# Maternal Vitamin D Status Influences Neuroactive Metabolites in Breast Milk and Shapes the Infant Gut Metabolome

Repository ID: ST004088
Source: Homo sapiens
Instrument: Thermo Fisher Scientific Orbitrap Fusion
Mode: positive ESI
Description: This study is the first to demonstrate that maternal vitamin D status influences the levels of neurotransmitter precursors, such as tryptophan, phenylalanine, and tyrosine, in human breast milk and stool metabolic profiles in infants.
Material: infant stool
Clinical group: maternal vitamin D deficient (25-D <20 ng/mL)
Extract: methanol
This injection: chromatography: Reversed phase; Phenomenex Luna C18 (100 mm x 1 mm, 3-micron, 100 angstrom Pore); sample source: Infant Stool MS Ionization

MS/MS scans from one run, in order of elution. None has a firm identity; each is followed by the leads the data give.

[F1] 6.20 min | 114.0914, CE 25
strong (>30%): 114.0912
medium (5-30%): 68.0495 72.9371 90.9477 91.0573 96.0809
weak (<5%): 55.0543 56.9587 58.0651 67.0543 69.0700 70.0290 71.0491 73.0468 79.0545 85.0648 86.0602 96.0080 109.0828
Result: Neutral losses: H2O to 96.0809, C2H6O to 68.0495. Fragment formulas: 96.0809 C6H10N+, 68.0495 C4H6N+. Ion C6H12NO+, likely [M+H]+ of C6H11NO; structure open. The spectrum may be mixed.

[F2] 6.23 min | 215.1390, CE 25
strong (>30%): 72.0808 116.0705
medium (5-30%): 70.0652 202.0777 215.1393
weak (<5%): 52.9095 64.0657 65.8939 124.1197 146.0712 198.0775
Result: Likely Valylproline, CC(C)C(N)C(=O)N1CCCC1C(=O)O or a close isomer (C10H18N2O3, [M+H]+).
Ranked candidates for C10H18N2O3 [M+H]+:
Valylproline, CC(C)C(N)C(=O)N1CCCC1C(=O)O: 75%
not listed: 25%

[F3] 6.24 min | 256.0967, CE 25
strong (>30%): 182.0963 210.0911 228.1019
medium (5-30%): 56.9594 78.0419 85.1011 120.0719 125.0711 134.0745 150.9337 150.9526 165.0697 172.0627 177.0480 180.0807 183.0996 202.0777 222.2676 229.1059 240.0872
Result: Neutral losses: CO to 228.1019, CH2O2 to 210.0911, C2H2O3 to 182.0963. Ranked ion formulas (unconfirmed): C15H14NO3+ 0.94. The first would be C15H13NO3 as [M+H]+. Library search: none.

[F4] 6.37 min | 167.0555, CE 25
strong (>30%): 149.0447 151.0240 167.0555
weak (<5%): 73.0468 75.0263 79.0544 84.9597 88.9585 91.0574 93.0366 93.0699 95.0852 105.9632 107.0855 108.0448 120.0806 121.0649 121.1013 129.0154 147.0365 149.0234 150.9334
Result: Likely siloxane background ion.

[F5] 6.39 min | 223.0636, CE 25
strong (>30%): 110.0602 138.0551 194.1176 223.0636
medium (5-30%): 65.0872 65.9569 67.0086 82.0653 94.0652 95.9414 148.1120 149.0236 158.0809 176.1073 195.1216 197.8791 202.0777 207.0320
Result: Fragments with one fitting formula: 110.0602 C6H8NO+, 94.0652 C6H8N+, 82.0653 C5H8N+. Formula: undetermined. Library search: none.

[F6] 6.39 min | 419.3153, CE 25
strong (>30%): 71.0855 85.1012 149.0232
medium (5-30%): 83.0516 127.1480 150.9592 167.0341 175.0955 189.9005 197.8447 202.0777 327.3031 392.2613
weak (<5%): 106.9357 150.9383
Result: Likely Diisononyl phthalate, CC(C)CCCCCCOC(=O)c1ccccc1C(=O)OCCCCCCC(C)C or a close isomer (C26H42O4, [M+H]+).
Ranked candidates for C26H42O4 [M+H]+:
Diisononyl phthalate, CC(C)CCCCCCOC(=O)c1ccccc1C(=O)OCCCCCCC(C)C: 20%
Bis(3,5,5-trimethylhexyl) phthalate, CC(CCOC(=O)c1ccccc1C(=O)OCCC(C)CC(C)(C)C)CC(C)(C)C: 9%
bis(2,4-dimethylheptyl) benzene-1,2-dicarboxylate, CCCC(C)CC(C)COC(=O)c1ccccc1C(=O)OCC(C)CC(C)CCC: 5%
Dinonyl phthalate, CCCCCCCCCOC(=O)c1ccccc1C(=O)OCCCCCCCCC: 4%
not listed: 62%

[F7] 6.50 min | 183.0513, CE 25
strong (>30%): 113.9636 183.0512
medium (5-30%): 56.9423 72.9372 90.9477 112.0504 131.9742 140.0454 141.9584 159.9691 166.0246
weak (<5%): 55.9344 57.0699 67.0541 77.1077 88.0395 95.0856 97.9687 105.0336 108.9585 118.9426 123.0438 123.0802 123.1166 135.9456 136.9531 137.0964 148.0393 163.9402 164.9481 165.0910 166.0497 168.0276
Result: Ion formula C6H7N4O3+; adduct and structure open. This scan alone may not settle the call. Some main peaks are unassigned, so the spectrum may be mixed. The spectrum may be mixed.

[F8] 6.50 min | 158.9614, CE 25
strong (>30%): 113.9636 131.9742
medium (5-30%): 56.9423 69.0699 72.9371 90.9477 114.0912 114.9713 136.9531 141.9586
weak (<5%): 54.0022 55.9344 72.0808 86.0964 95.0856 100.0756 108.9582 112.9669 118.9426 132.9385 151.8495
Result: Likely inorganic or metal-containing ion.

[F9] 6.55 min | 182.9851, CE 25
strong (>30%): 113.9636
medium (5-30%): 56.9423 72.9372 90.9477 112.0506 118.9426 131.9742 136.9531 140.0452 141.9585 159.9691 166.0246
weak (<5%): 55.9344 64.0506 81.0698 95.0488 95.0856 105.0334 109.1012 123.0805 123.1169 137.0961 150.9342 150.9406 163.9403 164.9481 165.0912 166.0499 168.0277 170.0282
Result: Likely inorganic or metal-containing ion. The spectrum may be mixed.

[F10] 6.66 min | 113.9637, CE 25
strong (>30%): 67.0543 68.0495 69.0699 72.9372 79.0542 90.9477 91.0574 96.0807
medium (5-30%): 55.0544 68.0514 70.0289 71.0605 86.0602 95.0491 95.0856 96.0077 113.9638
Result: Formula: undetermined. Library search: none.

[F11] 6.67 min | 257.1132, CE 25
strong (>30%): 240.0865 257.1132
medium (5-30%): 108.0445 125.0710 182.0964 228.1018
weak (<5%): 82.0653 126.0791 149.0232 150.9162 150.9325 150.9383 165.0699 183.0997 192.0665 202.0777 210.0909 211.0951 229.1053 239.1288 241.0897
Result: Neutral losses: NH3 to 240.0865, C5H8O4 to 125.0710. Tentatively 1-(beta-Ribofuranosyl)-1,4-dihydronicotinamide, NC(=O)C1=CN(C2OC(CO)C(O)C2O)C=CC1 (C11H16N2O5, [M+H]+).
Ranked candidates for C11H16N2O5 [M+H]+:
1-(beta-Ribofuranosyl)-1,4-dihydronicotinamide, NC(=O)C1=CN(C2OC(CO)C(O)C2O)C=CC1: 54%
NC(=O)C1=CN(C2(O)COC(CO)C2O)C=CC1: 4%
not listed: 42%

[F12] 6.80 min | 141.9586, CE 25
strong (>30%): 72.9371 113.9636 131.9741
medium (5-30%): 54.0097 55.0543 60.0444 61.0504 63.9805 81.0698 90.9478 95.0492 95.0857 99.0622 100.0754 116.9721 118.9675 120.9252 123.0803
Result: Likely inorganic or metal-containing ion. This scan alone may not settle the call.

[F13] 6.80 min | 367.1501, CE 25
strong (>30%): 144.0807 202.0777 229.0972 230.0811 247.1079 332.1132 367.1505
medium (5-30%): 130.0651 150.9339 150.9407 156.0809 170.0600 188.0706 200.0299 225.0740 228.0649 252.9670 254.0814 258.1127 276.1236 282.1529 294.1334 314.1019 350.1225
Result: Neutral losses: H2O + NH3 to 332.1132. Tentatively Tryptophan 2-C-mannoside, NC(Cc1c(C2OC(CO)C(O)C(O)C2O)[nH]c2ccccc12)C(=O)O (C17H22N2O7, [M+H]+).
Ranked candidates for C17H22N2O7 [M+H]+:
Tryptophan 2-C-mannoside, NC(Cc1c(C2OC(CO)C(O)C(O)C2O)[nH]c2ccccc12)C(=O)O: 58%
O=C(O)C1Cc2c([nH]c3ccccc23)C(C(O)C(O)C(O)C(O)CO)N1: 14%
1-beta-D-Glucopyranosyl-L-tryptophan, NC(Cc1cn(C2OC(CO)C(O)C(O)C2O)c2ccccc12)C(=O)O: 4%
not listed: 24%

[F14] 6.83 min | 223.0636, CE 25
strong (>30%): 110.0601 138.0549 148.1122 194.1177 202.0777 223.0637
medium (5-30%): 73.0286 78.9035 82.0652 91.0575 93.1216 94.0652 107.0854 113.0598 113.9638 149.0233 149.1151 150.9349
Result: Fragments with one fitting formula: 113.0598 C6H9O2+, 110.0601 C6H8NO+, 94.0652 C6H8N+, 82.0652 C5H8N+, 73.0286 C3H5O2+. Formula: undetermined. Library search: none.

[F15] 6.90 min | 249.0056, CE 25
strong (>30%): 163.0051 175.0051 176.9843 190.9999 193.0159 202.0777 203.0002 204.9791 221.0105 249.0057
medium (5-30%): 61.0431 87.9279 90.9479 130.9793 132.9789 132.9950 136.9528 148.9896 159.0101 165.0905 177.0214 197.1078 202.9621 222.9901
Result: Neutral losses: CO to 221.0105, CH2O2 to 203.0002, C2H2O3 to 175.0051, C3H2O3 to 163.0051. Formula: undetermined. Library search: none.

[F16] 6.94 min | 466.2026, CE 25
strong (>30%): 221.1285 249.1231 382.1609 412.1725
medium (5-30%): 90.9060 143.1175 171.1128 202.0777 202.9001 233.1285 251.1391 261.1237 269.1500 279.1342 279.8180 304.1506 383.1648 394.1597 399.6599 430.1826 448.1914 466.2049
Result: Neutral losses: 2 H2O to 430.1826, C6H10O5 to 304.1506. Ranked ion formulas (unconfirmed): C18H32N3O11+ 0.90. The first would be C18H31N3O11 as [M+H]+. Under C18H32N3O11+: fragment formulas: 412.1725 C18H26N3O8+, 382.1609 C17H24N3O7+, 269.1500 C13H21N2O4+, 251.1391 C13H19N2O3+, 249.1231 C13H17N2O3+, 221.1285 C12H17N2O2+. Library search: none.
